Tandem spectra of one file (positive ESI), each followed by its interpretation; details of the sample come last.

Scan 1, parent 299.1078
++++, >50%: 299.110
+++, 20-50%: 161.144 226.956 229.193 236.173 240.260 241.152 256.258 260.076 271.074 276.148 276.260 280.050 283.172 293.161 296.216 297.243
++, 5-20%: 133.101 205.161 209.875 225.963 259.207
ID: Ion formula probably C12H20NaO7+. A better scan would help confirm this. Some main peaks are unassigned, so the spectrum may be mixed. Observed at 170 s.

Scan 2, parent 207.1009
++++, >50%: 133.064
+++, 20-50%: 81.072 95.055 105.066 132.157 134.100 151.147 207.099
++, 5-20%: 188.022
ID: Ion formula probably C12H15O3+. A better scan would help confirm this. Some main peaks are unassigned, so the spectrum may be mixed. Observed at 209 s.

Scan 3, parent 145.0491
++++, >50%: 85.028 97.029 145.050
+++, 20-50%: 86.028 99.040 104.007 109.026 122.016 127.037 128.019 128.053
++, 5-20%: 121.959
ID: Ion formula probably C6H9O4+. A better scan would help confirm this. Observed at 253 s.

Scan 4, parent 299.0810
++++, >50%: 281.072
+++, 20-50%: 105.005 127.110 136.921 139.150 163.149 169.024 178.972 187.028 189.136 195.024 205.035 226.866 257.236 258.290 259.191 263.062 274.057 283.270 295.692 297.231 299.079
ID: By mass alone: 169.024 C6H5N2O4+. Observed at 183 s.

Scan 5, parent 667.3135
++++, >50%: 667.315 [precursor]
++, 5-20%: 145.042 167.085 [C13H11+] 185.041 [C6H10NaO5+] 213.978 249.926 311.125 324.231 325.108 342.144 343.201 347.091 349.252 362.256 377.151 396.152 423.168 [C14H31O14+] 425.100 505.263 [C22H42NaO11+] 520.497 611.383 615.579
ID: Ion formula probably C28H52NaO16+. This ion alone may not settle the call. Observed at 243 s.

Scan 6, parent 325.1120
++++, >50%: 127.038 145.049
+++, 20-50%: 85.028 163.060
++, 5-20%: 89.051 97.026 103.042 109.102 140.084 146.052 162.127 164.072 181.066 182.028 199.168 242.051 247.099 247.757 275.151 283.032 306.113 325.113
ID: Composition C12H21O10+; not identified further. Observed at 219 s.

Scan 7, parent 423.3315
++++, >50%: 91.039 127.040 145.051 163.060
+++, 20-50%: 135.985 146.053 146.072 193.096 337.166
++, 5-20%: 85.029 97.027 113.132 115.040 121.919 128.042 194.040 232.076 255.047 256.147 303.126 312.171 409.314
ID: By mass alone: 113.132 C8H17+, 91.039 C3H7O3+, 85.029 C4H5O2+. Observed at 240 s.

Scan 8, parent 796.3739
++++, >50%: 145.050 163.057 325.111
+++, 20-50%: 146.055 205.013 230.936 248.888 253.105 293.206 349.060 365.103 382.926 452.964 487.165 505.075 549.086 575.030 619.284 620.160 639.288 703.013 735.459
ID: Ion formula probably C39H58NO16+. Some main peaks are unassigned, so the spectrum may be mixed. Observed at 200 s.

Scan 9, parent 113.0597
++++, >50%: 95.049 [C6H7O+ loss of H2O] 113.060 [precursor]
++, 5-20%: 85.063 96.052
+, <5%: 94.888 102.877
ID: Ion C6H9O2+, likely [M+H]+ of C6H8O2; structure open. A better scan would help confirm this. Observed at 182 s.
Chance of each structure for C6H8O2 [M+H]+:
1,2-Cyclohexanedione, O=C1CCCCC1=O 0.15
3-Methyl-1,2-cyclopentanedione, CC1CCC(=O)C1=O 0.06
2,5-Dimethylfuran-3(2H)-one, CC1=CC(=O)C(C)O1 0.04
something else 0.75

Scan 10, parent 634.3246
++++, >50%: 145.051 [C6H9O4+]
+++, 20-50%: 85.026 86.032 97.052 127.032 163.060 [C6H11O5+] 164.064 270.246 283.089 289.050 291.306 [C21H39+] 293.200 325.116 328.123 [C11H22NO10+] 354.998 403.023 409.173 437.120 487.159 521.038
++, 5-20%: 191.041 326.124 [C15H20NO7+]
ID: Ion formula probably C26H52NO16+. This ion alone may not settle the call. Observed at 208 s.

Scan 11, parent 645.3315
++++, >50%: 145.049 [C6H9O4+] 163.060 [C6H11O5+]
+++, 20-50%: 85.025 282.922 321.232 325.111 [C12H21O10+] 325.166 [C17H25O6+] 350.164 352.259 496.214
++, 5-20%: 133.087 [C6H13O3+] 181.071 [C6H13O6+] 196.066 229.075 315.181 [C16H27O6+] 321.270 363.680 374.165 532.343 540.497 545.203 [C21H37O16+] 626.573
ID: Ion formula probably C28H53O16+. Observed at 237 s.

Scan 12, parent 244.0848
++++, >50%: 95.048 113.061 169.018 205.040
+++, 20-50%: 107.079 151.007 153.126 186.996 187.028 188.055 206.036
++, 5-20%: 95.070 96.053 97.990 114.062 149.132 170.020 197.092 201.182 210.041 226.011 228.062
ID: Ranked ion formulas (unconfirmed): C7H18NO6S+ (score 0.10, explains 52%). By mass alone: 113.061 C6H9O2+. Observed at 181 s.

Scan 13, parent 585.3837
++++, >50%: 145.049 [C6H9O4+] 163.060 [C6H11O5+]
+++, 20-50%: 127.039 [C6H7O3+] 293.194 [C14H29O6+]
++, 5-20%: 85.028 [C4H5O2+] 97.028 [C5H5O2+] 109.027 [C6H5O2+] 115.037 146.052 147.054 164.064 289.089 [C12H17O8+] 294.205 315.177 [C23H23O+] 325.113
+, <5%: 75.983 87.040 103.036 120.936 128.040 135.036 227.025
ID: Ion formula probably C28H57O12+. Observed at 241 s.

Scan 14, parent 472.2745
++++, >50%: 145.049 [C6H9O4+] 163.060 [C6H11O5+]
+++, 20-50%: 85.028 [C4H5O2+] 127.037 [C6H7O3+] 293.195 [C14H29O6+] 325.112
++, 5-20%: 86.032 91.038 [C3H7O3+] 97.028 [C5H5O2+] 99.044 [C5H7O2+] 113.132 [C8H17+] 146.053 163.093 164.063 183.085 [C6H15O6+] 233.049 [C5H13O10+] 243.019 247.095 [C14H15O4+] 279.006 289.093 393.187 393.699
ID: Ion formula probably C20H42NO11+. Observed at 220 s.
Chance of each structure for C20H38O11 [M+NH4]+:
CCCCCCCCOC1OC(CO)C(OC2OC(CO)C(O)C(O)C2O)C(O)C1O 0.19
CCCCCCCCOCC1OC(OC2OC(CO)C(O)C(O)C2O)C(O)C(O)C1O 0.06
CCCCCCCCOC1OC(CO)C(O)C(O)C1OC1OC(CO)C(O)C(O)C1O 0.04
CCCCCCCCOC1OC(C(O)CO)C(O)C1OC1OC(C(O)CO)C(O)C1O 0.03
something else 0.68

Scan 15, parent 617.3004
++++, >50%: 145.050 [C6H9O4+] 163.060 [C6H11O5+] 325.111 [C12H21O10+]
+++, 20-50%: 85.028 [C4H5O2+] 127.039 [C6H7O3+] 293.195 [C14H29O6+]
++, 5-20%: 87.042 97.026 99.044 [C5H7O2+] 128.873 146.049 247.080 [C10H15O7+] 289.097 294.197 325.149 [C13H25O9+] 326.111 424.212 553.895
+, <5%: 128.046 199.876 291.041 344.095
ID: Ion C26H49O16+, likely [M+H]+ of C26H48O16; structure open. Observed at 210 s.

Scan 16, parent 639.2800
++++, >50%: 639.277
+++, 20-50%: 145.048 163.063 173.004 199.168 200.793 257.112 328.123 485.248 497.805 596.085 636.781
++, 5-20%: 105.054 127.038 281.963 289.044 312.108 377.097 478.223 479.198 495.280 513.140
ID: Ion formula probably C26H48NaO16+. This ion alone may not settle the call. Observed at 200 s.

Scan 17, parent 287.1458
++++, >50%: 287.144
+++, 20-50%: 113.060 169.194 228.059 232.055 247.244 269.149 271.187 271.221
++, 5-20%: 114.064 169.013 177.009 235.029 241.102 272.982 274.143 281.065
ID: Precursor loses C2H6O to 241.102. Observed at 187 s.

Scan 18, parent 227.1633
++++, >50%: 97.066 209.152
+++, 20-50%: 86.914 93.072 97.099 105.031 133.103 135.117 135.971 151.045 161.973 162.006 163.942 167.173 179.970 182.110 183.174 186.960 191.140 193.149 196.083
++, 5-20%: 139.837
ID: Composition C13H23O3+; not identified further. A better scan would help confirm this. Some main peaks are unassigned, so the spectrum may be mixed. Observed at 124 s.

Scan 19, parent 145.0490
++++, >50%: 85.027 [C4H5O2+ loss of C2H4O2] 97.027 109.030 [C6H5O2+ loss of 2 H2O] 127.038 [C6H7O3+ loss of H2O]
+++, 20-50%: 87.040 98.027 122.018 127.076 128.046 145.049 [precursor]
ID: Composition C6H9O4+; not identified further. A better scan would help confirm this. Observed at 225 s.

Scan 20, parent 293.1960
++++, >50%: 85.028 [C4H5O2+] 145.049 [C6H9O4+]
+++, 20-50%: 127.037 [C6H7O3+] 163.059 [C6H11O5+]
++, 5-20%: 81.904 86.032 87.027 91.037 97.027 103.038 [C4H7O3+] 109.029 [C6H5O2+] 113.132 [C8H17+] 118.048 145.074 146.049 187.034 190.048 223.097 240.982 256.109 275.026 276.131
ID: Ion C14H29O6+, likely [M+H]+ of C14H28O6; structure open. A better scan would help confirm this. Observed at 219 s.

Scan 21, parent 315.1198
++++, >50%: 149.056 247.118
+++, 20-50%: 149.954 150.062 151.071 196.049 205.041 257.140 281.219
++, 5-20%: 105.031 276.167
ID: No annotation. Observed at 189 s.

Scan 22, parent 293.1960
++++, >50%: 145.050 [C6H9O4+]
+++, 20-50%: 85.029 [C4H5O2+] 97.027 [C5H5O2+] 163.059 [C6H11O5+]
++, 5-20%: 81.036 86.038 87.042 99.040 107.071 [C4H11O3+] 115.038 [C5H7O3+] 127.038 [C6H7O3+] 127.063 128.040 141.819 145.880 146.052 152.077 157.048 164.062 181.090 203.085 279.129
ID: Ion C14H29O6+, likely [M+H]+ of C14H28O6; structure open. A better scan would help confirm this. Observed at 241 s.

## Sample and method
Study organism: Homo sapiens
Instrument: maXis
Method: UPLC-Q-TOF maXis positive mode
Material: personal beauty product
Data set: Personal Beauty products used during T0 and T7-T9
